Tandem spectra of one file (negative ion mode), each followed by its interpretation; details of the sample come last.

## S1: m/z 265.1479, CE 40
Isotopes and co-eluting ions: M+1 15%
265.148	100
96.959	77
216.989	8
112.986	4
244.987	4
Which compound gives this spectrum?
Tentative formulas, best first: C12H25O4S- (33% of fragment height). RT 9.6 min.

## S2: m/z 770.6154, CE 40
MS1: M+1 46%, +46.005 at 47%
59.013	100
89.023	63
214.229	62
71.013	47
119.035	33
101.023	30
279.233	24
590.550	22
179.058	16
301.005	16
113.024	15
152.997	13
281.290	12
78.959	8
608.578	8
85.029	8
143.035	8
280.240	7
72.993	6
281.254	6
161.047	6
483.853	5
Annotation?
Probably HexCer 38:1;O3, C44H85NO9, as [M-H]-. RT 9.6 min.
Assigned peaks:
m/z 59.013 C2H3O2-
m/z 71.013 C3H3O2-
m/z 72.993 C2HO3-
m/z 85.029 C4H5O2-
m/z 89.023 C3H5O3-
m/z 101.023 C4H5O3-
m/z 113.024 C5H5O3-
m/z 179.058 C9H9NO3-•
m/z 590.550 C38H72NO3-

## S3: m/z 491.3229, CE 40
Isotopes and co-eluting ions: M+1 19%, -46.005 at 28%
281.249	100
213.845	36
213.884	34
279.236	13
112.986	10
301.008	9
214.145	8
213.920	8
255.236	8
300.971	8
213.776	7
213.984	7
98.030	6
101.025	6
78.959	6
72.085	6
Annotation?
Composition C25H47O9-; not identified further. A better scan would help confirm this. RT 9.6 min.

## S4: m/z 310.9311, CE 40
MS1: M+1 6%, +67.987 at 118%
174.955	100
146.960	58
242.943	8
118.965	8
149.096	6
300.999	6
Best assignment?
Likely inorganic or metal-containing ion. RT 9.6 min.

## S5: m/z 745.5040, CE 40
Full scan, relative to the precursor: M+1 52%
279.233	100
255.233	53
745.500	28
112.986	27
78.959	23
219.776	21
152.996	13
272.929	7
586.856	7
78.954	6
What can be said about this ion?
Composition C40H74O10P-; not identified further. A better scan would help confirm this. RT 9.6 min.

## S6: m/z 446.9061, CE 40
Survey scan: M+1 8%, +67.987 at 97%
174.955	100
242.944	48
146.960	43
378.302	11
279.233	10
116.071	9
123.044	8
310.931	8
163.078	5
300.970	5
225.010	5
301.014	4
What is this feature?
Unknown. RT 9.6 min.

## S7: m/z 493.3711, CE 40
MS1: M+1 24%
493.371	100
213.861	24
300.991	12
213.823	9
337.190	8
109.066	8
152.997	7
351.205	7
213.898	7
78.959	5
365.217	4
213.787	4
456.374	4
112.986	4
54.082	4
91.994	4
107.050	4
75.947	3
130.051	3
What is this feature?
Not annotated. RT 9.6 min.

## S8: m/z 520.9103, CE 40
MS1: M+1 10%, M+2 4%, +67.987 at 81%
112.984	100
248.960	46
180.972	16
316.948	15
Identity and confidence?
Likely inorganic or metal-containing ion. RT 9.6 min.

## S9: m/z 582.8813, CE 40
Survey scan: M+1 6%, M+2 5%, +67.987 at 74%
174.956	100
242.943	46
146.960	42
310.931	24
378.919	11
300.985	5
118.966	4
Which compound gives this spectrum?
Likely inorganic or metal-containing ion. RT 9.6 min.

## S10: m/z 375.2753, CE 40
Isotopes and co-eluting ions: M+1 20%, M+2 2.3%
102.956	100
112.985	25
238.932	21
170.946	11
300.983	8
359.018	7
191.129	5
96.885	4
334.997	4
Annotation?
Ion formula probably C20H39O6-. A better scan would help confirm this. Some main peaks are unassigned, so the spectrum may be mixed. RT 9.7 min.

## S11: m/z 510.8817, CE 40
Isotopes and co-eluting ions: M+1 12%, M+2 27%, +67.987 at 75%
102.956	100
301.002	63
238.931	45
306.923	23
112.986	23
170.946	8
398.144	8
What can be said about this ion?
Likely inorganic or metal-containing ion. RT 9.7 min.

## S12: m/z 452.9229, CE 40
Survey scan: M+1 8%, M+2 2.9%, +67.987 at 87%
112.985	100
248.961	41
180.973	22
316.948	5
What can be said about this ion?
Likely inorganic or metal-containing ion. RT 9.7 min.

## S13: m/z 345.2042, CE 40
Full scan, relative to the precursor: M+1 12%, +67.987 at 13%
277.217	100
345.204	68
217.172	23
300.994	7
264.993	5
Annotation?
Ion formula probably C19H30NaO4-. This ion alone may not settle the call. RT 9.7 min.

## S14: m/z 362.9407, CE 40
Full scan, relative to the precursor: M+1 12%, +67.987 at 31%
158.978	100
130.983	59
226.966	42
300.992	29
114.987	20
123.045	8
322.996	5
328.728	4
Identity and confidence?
Likely inorganic or metal-containing ion. RT 9.7 min.

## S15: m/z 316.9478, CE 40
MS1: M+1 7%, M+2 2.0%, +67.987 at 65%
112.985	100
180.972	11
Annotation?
Likely salt cluster ion: C5HO6F6Na2-. RT 9.7 min.

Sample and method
Source: Triticum aestivum
Mass spectrometer: Thermo Q Exactive HF-X Orbitrap
Preparation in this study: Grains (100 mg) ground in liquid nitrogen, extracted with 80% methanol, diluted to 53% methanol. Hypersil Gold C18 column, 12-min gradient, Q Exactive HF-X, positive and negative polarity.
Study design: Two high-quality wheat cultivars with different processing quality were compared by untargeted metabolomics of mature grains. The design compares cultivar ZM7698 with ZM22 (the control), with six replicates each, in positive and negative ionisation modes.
Run details: strain: Zhengmai 7698; extract: 80% methanol; method: negative polarity, C18; material: grain
Study: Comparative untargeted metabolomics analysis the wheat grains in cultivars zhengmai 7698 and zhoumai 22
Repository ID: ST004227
